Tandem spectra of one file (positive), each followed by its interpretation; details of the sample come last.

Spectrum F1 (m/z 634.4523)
(71.0874,0.072) | (89.0582,0.400) | (121.0649,0.259) C8H9O+ | (133.0858,1.000) C6H13O3+ | (135.0804,0.081) C9H11O+ | (147.0817,0.169) | (165.0895,0.273) | (177.1108,0.398) C8H17O4+
(179.1071,0.081) C11H15O2+ | (207.1413,0.082) | (209.1153,0.121) | (219.1251,0.100) C13H17NO2+• | (221.1383,0.116) C10H21O5+ | (247.2070,0.625) | (248.2073,0.133) | (273.2242,0.073)
(291.2312,0.711) C19H31O2+ | (292.2359,0.145) | (335.2576,0.083) C21H35O3+ | (447.2556,0.103) | (617.4308,0.339) | (634.4489,0.210) C33H64NO10+ (precursor)
Assignment: [M+NH4]+ of C33H60O10; best candidate, uncertain: Nonoxynol-9, CCCCCCCCCc1ccc(OCCOCCOCCOCCOCCOCCOCCOCCOCCO)cc1. A better scan would help confirm this. Confidence 0.62. tR 6.9 min.
Structure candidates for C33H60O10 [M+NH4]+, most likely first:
  Nonoxynol-9, CCCCCCCCCc1ccc(OCCOCCOCCOCCOCCOCCOCCOCCOCCO)cc1, p=62%
  CCCCCCC(C)(C)c1ccc(OCCOCCOCCOCCOCCOCCOCCOCCOCCO)cc1, p=7%
  CCC(C)CCC(CC)c1ccc(OCCOCCOCCOCCOCCOCCOCCOCCOCCO)cc1, p=5%
  CCC(C)CC(C)(CC)c1ccc(OCCOCCOCCOCCOCCOCCOCCOCCOCCO)cc1, p=3%
  something else, p=23%

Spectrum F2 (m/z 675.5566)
(135.1165,0.074) C10H15+ | (149.1317,0.061) C11H17+ | (161.1331,0.055) | (163.1494,0.075) | (175.1475,0.056) C13H19+ | (193.1203,0.041) | (195.1387,0.066) | (215.1800,0.068)
(221.1535,0.049) C14H21O2+ | (247.1675,0.063) C16H23O2+ | (247.2434,0.054) | (261.1834,0.072) C17H25O2+ | (265.2557,0.060) | (275.1989,0.080) C18H27O2+ | (283.2625,0.050) C18H35O2+ | (311.2714,0.080) C23H35+
(321.2581,0.070) | (339.2677,0.120) C24H35O+ | (340.2725,0.039) | (357.2784,1.000) C24H37O2+ | (358.2830,0.296) | (538.5146,0.052)
Assignment: Likely formula C42H74O6 ([M+H]+, ion C42H75O6+). Confidence 0.87. tR 9.6 min.
Structure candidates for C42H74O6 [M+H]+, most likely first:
  CCCCCCC(O)CCCCCCCCCCC(=O)OC1CCC2(C)C(CCC3C2CC(O)C2(C)C(C(C)CCC(=O)O)CCC32)C1 (in silico), p=8%
  CCCCCCC(O)CCCCCCCCCCC(=O)OC1CCC2(C)C(C1)CC(O)C1C2CCC2(C)C(C(C)CCC(=O)O)CCC12 (in silico), p=6%
  something else, p=86%

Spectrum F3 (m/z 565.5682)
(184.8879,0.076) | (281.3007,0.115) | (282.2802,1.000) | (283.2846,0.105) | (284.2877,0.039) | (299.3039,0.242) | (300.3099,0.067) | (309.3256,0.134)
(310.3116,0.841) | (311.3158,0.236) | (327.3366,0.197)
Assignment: Tentative composition C36H73N2O2+. The call may need more than this one scan. tR 9.3 min.

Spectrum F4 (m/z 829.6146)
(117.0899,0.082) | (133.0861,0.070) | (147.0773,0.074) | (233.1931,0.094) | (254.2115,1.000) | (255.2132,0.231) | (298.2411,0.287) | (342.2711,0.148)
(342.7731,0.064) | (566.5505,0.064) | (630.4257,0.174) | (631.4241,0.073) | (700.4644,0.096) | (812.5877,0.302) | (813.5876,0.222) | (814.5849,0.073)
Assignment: Losses from the precursor: NH3 to 812.5877. Low-mass fragments fit 133.0861 C6H13O3+. No confident formula. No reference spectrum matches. tR 9.1 min.

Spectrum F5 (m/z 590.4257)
(89.0597,0.475) | (121.0645,0.294) C8H9O+ | (133.0854,1.000) | (135.0799,0.076) C9H11O+ | (147.0796,0.129) C10H11O+ | (165.0910,0.410) C10H13O2+ | (166.0916,0.087) | (177.1113,0.433)
(209.1177,0.146) | (247.2048,0.820) C17H27O+ | (248.2047,0.134) | (273.2220,0.176) | (291.2322,0.950) C19H31O2+ | (292.2330,0.173) | (335.2556,0.093) | (403.2322,0.068) C20H35O8+ loss of C11H25NO
(447.2615,0.124) | (448.2660,0.099) | (461.2734,0.154) C23H41O9+ loss of C8H19N | (573.3948,0.116) | (574.4014,0.167) | (590.4301,0.133) C31H60NO9+ (precursor)
Assignment: [M+NH4]+ of C31H56O9; a weak lead is CCCCCCCCCc1ccc(OCCOCCOCCOCCOCCOCCOCCOCCO)cc1 or something close to it. Confidence 0.52. tR 6.9 min.
Structure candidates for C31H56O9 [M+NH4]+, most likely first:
  CCCCCCC(C)(C)c1ccc(OCCOCCOCCOCCOCCOCCOCCOCCO)cc1, p=19%
  CCCCCCCCCc1ccc(OCCOCCOCCOCCOCCOCCOCCOCCO)cc1, p=19%
  something else, p=62%

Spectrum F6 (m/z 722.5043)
(87.0426,0.084) | (89.0600,0.355) C4H9O2+ | (104.0162,0.239) | (121.0654,0.131) C8H9O+ | (131.0689,0.103) C6H11O3+ | (133.0856,1.000) C6H13O3+ | (147.0825,0.107) | (165.0915,0.232)
(177.1107,0.400) C8H17O4+ | (221.1390,0.133) | (233.1921,0.118) | (247.2059,0.575) C17H27O+ | (248.2077,0.098) | (273.2236,0.130) | (277.2176,0.085) | (291.2310,0.937) C19H31O2+
(292.2322,0.149) | (335.2641,0.086) | (344.2169,0.231) | (705.4746,0.285) C37H69O12+ loss of NH3 | (706.4844,0.143) | (722.5029,0.475) C37H72NO12+ (precursor)
Assignment: [M+NH4]+ of C37H68O12; a weak lead is CCCCCCCCCc1ccc(OCCOCCOCCOCCOCCOCCOCCOCCOCCOCCOCCO)cc1 or something close to it. Confidence 0.52. tR 7.0 min.
Structure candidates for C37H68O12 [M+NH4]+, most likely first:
  CCCCCCCCCc1ccc(OCCOCCOCCOCCOCCOCCOCCOCCOCCOCCOCCO)cc1, p=27%
  CCCCCCC(C)(C)c1ccc(OCCOCCOCCOCCOCCOCCOCCOCCOCCOCCOCCO)cc1, p=14%
  CCC(C)CCC(CC)c1ccc(OCCOCCOCCOCCOCCOCCOCCOCCOCCOCCOCCO)cc1, p=3%
  something else, p=56%

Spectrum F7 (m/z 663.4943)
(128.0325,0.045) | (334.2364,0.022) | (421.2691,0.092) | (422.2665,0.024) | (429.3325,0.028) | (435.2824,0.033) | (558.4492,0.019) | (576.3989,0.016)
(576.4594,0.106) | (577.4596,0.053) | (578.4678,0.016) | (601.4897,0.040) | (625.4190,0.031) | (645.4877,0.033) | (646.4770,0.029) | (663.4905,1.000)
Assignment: Composition C36H68N2NaO7+; not identified further. A better scan would help confirm this. tR 9.8 min.

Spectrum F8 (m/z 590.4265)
(85.1001,0.105) C6H13+ | (89.0597,0.483) | (121.0645,0.308) C8H9O+ | (133.0853,0.919) | (135.0804,0.074) C9H11O+ | (147.0804,0.140) C10H11O+ | (149.0955,0.090) C10H13O+ | (165.0906,0.335) C10H13O2+
(166.0975,0.059) | (177.1120,0.378) | (191.1057,0.054) C12H15O2+ | (209.1177,0.204) | (247.2056,0.818) C17H27O+ | (248.2094,0.181) | (291.2313,1.000) C19H31O2+ | (292.2350,0.201)
(335.2574,0.093) | (447.2576,0.146) C22H39O9+ loss of C9H21N | (448.2601,0.059) | (573.3955,0.223) | (574.4022,0.088) | (590.4218,0.099) C31H60NO9+ (precursor)
Assignment: [M+NH4]+ of C31H56O9; a weak lead is CCCCCCCCCc1ccc(OCCOCCOCCOCCOCCOCCOCCOCCO)cc1 or something close to it. Confidence 0.52. tR 7.0 min.
Structure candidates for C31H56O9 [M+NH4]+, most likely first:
  CCCCCCCCCc1ccc(OCCOCCOCCOCCOCCOCCOCCOCCO)cc1, p=30%
  CCCCCCC(C)(C)c1ccc(OCCOCCOCCOCCOCCOCCOCCOCCO)cc1, p=20%
  something else, p=50%

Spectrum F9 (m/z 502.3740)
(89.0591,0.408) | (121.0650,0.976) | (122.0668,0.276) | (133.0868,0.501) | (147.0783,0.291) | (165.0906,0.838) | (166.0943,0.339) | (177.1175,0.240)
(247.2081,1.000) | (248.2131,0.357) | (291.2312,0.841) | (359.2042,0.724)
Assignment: Tentative composition C27H52NO7+. A better scan would help confirm this. tR 7.1 min.

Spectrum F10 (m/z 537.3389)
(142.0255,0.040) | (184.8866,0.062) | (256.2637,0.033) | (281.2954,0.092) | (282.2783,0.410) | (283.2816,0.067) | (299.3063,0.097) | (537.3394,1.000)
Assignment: Candidate ion formulas, none certain: C25H49N2O10+ (62% of fragment height). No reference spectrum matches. tR 9.7 min.

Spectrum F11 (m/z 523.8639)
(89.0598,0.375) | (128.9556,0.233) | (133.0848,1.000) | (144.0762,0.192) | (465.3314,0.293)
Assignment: Low-mass fragments fit 144.0762 C5H10N3O2+, 89.0598 C4H9O2+. Often a marker: 89.0598 (polyethylene glycol unit); isomers are possible. No confident formula. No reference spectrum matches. tR 7.6 min.

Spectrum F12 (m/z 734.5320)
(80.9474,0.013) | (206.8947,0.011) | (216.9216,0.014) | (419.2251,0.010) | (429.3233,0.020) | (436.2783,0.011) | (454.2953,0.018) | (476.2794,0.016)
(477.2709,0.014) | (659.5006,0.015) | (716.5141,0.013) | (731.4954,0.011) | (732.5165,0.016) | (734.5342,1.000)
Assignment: Tentative composition C44H73NNaO6+. A better scan would help confirm this. tR 9.8 min.

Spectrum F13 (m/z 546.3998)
(71.0849,0.119) C5H11+ | (89.0601,0.178) | (121.0642,0.315) C8H9O+ | (122.0675,0.101) | (133.0857,0.725) | (135.0789,0.170) | (147.0799,0.134) C10H11O+ | (165.0906,0.373) C10H13O2+
(177.1129,0.192) | (179.1059,0.093) C11H15O2+ | (209.1194,0.189) C15H15N+• | (247.2060,0.724) | (291.2314,1.000) C19H31O2+ | (292.2399,0.139) C19H32O2+• | (335.2587,0.157) | (403.2370,0.185)
(404.2334,0.091) | (419.2546,0.273) | (420.2593,0.108) | (461.2658,0.098) | (529.3745,0.194) | (544.3290,0.099)
Assignment: [M+NH4]+ of C29H52O8; a weak lead is CCCCCCCCCc1ccc(OCCOCCOCCOCCOCCOCCOCCO)cc1 or something close to it. Class: Benzene and substituted derivatives. Confidence 0.51. tR 6.9 min.
Structure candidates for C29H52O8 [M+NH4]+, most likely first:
  CCCCCCCCCc1ccc(OCCOCCOCCOCCOCCOCCOCCO)cc1, p=21%
  CCCCCCC(C)(C)c1ccc(OCCOCCOCCOCCOCCOCCOCCO)cc1, p=18%
  something else, p=61%

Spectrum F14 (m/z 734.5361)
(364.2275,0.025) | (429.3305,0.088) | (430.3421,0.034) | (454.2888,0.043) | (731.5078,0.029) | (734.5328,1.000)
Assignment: Tentative composition C44H73NNaO6+. A better scan would help confirm this. tR 9.8 min.

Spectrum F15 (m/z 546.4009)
(85.0987,0.136) | (89.0600,0.451) | (104.0148,0.165) | (121.0647,0.554) C8H9O+ | (133.0856,0.833) | (135.0808,0.132) C9H11O+ | (147.0803,0.406) C10H11O+ | (149.0954,0.196) C10H13O+
(165.0909,0.606) C10H13O2+ | (166.0932,0.122) | (177.1122,0.350) | (209.1155,0.210) | (221.1389,0.115) | (247.2055,1.000) C17H27O+ | (248.2095,0.291) | (291.2309,0.867) C19H31O2+
(292.2377,0.248) C19H32O2+• | (345.2415,0.252) | (403.2330,0.440) C20H35O8+ loss of C9H21N | (404.2356,0.116) | (529.3787,0.271) | (530.3752,0.142)
Assignment: [M+NH4]+ of C29H52O8; a weak lead is CCCCCCCCCc1ccc(OCCOCCOCCOCCOCCOCCOCCO)cc1 or something close to it. Confidence 0.52. tR 7.0 min.
Structure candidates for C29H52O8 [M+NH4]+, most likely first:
  CCCCCCCCCc1ccc(OCCOCCOCCOCCOCCOCCOCCO)cc1, p=22%
  CCCCCCC(C)(C)c1ccc(OCCOCCOCCOCCOCCOCCOCCO)cc1, p=18%
  something else, p=60%

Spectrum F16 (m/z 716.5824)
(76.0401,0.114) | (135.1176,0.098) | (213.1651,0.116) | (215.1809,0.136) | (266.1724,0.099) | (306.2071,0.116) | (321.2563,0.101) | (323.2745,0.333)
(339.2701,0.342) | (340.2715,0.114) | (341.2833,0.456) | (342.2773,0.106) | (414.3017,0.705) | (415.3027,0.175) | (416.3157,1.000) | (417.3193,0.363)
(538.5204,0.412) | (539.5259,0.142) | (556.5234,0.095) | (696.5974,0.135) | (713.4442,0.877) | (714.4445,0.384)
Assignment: Composition C44H78NO6+; not identified further. tR 9.7 min.

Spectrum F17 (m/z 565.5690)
(80.9451,0.049) | (184.8885,0.083) | (237.0776,0.030) | (242.8453,0.050) | (281.2955,0.249) C18H37N2+ | (282.2786,1.000) C18H36NO+ | (283.2842,0.227) | (299.3051,0.225) C18H39N2O+
(300.3073,0.061) | (309.3257,0.227) C20H41N2+ | (310.3120,0.984) | (311.3153,0.253) | (327.3363,0.249) C20H43N2O+ | (328.3378,0.057) | (565.5696,0.065) C36H73N2O2+ (precursor)
Assignment: Tentative composition C36H73N2O2+. The call may need more than this one scan. Confidence 0.75. tR 9.4 min.
Structure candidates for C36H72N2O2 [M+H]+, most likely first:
  N-[2-(hexadecanoylamino)ethyl]octadecanamide, CCCCCCCCCCCCCCCCCC(=O)NCCNC(=O)CCCCCCCCCCCCCCC, p=11%
  CCCCCCCCCCCCCCCC(=O)NCCN(CC)C(=O)CCCCCCCCCCCCCCC (in silico), p=5%
  something else, p=84%

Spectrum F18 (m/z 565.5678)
(80.9473,0.014) | (184.8886,0.028) | (281.2961,0.185) | (282.2791,1.000) C18H36NO+ | (283.2835,0.218) | (284.2905,0.017) | (284.8119,0.015) | (299.3064,0.239)
(300.3093,0.067) | (300.7992,0.014) | (302.8103,0.011) | (309.3268,0.155) C20H41N2+ | (310.3104,0.841) C20H40NO+ | (311.3146,0.219) | (312.3167,0.017) | (327.3376,0.177)
(328.3401,0.037) | (565.5630,0.067) C36H73N2O2+ (precursor)
Assignment: Tentative composition C36H73N2O2+. The call may need more than this one scan. Confidence 0.82. tR 9.4 min.
Structure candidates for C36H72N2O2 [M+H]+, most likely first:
  N-[2-(hexadecanoylamino)ethyl]octadecanamide, CCCCCCCCCCCCCCCCCC(=O)NCCNC(=O)CCCCCCCCCCCCCCC, p=11%
  CCCCCCCCCCCCCCCC(=O)NCCN(CC)C(=O)CCCCCCCCCCCCCCC (in silico), p=5%
  something else, p=84%

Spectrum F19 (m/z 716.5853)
(147.1185,0.034) | (158.0808,0.068) C7H12NO3+ | (163.1474,0.041) C12H19+ | (177.1261,0.045) C12H17O+ | (205.1545,0.040) | (212.1299,0.032) | (215.1818,0.034) | (226.1460,0.034)
(231.1729,0.036) | (252.1611,0.067) | (265.2516,0.055) C18H33O+ | (320.2198,0.039) | (323.2726,0.212) C24H35+ | (324.2773,0.058) | (341.2841,0.425) C24H37O+ | (342.2872,0.073)
(416.3159,1.000) C26H42NO3+ | (417.3198,0.275) | (418.3273,0.054) | (697.5914,0.034) | (713.4425,0.283) | (714.4501,0.113)
Assignment: Tentative composition C44H78NO6+. Confidence 0.64. tR 9.6 min.
Structure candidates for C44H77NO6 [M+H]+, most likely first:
  CCCCCCC(O)CCCCCCCCCCC(=O)OC1CCC2(C)C(CCC3C2CCC2(C)C(C(C)CCC(=O)NCC(=O)O)CCC32)C1 (in silico), p=18%
  something else, p=82%

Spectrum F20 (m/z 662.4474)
(87.0440,1.000) C4H7O2+ | (89.0563,0.060) | (121.0639,0.236) C8H9O+ | (128.9516,0.092) | (131.0700,0.153) C6H11O3+ | (133.0841,0.106) | (147.0803,0.177) C10H11O+ | (165.0889,0.146)
(166.0922,0.051) | (175.0990,0.056) | (191.1062,0.092) C12H15O2+ | (219.1210,0.172) | (233.1898,0.662) C16H25O+ | (234.1916,0.119) | (259.2010,0.066) | (263.1514,0.056)
(277.2169,0.570) | (278.2157,0.147) | (321.2446,0.077) | (662.4456,0.659) C34H64NO11+ (precursor)
Assignment: [M+NH4]+ of C34H60O11; a weak lead is CCCCCCCCc1ccc(OCCOCCOCCOCCOCCOCCOCCOCCOCCOC(C)=O)cc1 or something close to it. Confidence 0.52. tR 7.1 min.
Structure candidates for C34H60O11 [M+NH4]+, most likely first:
  CCCCCCCCc1ccc(OCCOCCOCCOCCOCCOCCOCCOCCOCCOC(C)=O)cc1, p=22%
  CC(=O)OCCOCCOCCOCCOCCOCCOCCOCCOCCOc1ccc(C(C)(C)CC(C)(C)C)cc1 (in silico), p=6%
  something else, p=72%

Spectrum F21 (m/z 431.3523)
(97.1001,0.040) | (151.0749,1.000) C9H11O2+ | (152.0797,0.105) | (191.1074,0.086) | (217.1237,0.061) | (221.1153,0.079)
Assignment: Composition C28H47O3+; not identified further. A better scan would help confirm this. Confidence 0.90. tR 7.4 min.
Structure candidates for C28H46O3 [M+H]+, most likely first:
  Cc1c(O)cc2c(c1C)OC(C)(CCCC(C)CCCC(C)CCCC(C)C)CC2=O, p=6%
  CC(=CCC1=C(O)C(C)=C(C)C(=O)C1=O)CCCC(C)CCCC(C)CCCC(C)C, p=4%
  Cc1c(O)cc2c(c1C)OC(C)(CCCC(C)CCCC(C)CCC1OC1(C)C)CC2 (in silico), p=3%
  something else, p=87%

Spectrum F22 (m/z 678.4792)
(71.0867,0.098) | (89.0588,0.342) C4H9O2+ | (133.0856,0.807) C6H13O3+ | (134.0891,0.104) | (135.0815,0.074) | (147.0819,0.120) | (163.1111,0.082) C11H15O+ | (165.0919,0.169)
(175.0944,0.097) | (177.1109,0.330) C8H17O4+ | (209.1184,0.124) C15H15N+• | (221.1382,0.123) C10H21O5+ | (247.2063,0.661) | (248.2079,0.074) | (273.2200,0.131) C19H29O+ | (291.2309,1.000) C19H31O2+
(292.2345,0.177) | (335.2547,0.126) | (536.3157,0.077) | (661.4514,0.228) C35H65O11+ loss of NH3 | (662.4575,0.168) | (678.4799,0.407) C35H68NO11+ (precursor)
Assignment: [M+NH4]+ of C35H64O11; a weak lead is CCCCCCCCCc1ccc(OCCOCCOCCOCCOCCOCCOCCOCCOCCOCCO)cc1 or something close to it. Confidence 0.51. tR 6.9 min.
Structure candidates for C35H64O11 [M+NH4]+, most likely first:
  CCCCCCCCCc1ccc(OCCOCCOCCOCCOCCOCCOCCOCCOCCOCCO)cc1, p=27%
  CCCCCCC(C)(C)c1ccc(OCCOCCOCCOCCOCCOCCOCCOCCOCCOCCO)cc1, p=16%
  CC(C)CC(C)CC(C)c1ccc(OCCOCCOCCOCCOCCOCCOCCOCCOCCOCCO)cc1, p=4%
  something else, p=53%

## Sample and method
Sample origin: Homo sapiens
Instrument: maXis
Preparation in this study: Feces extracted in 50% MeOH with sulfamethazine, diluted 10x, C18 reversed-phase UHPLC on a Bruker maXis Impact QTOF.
Material: feces
Treatment: with buffer
Method: C18 RP-UHPLC, Bruker maXis Impact
Clinical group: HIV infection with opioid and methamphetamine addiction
Extract: 50% methanol
Study: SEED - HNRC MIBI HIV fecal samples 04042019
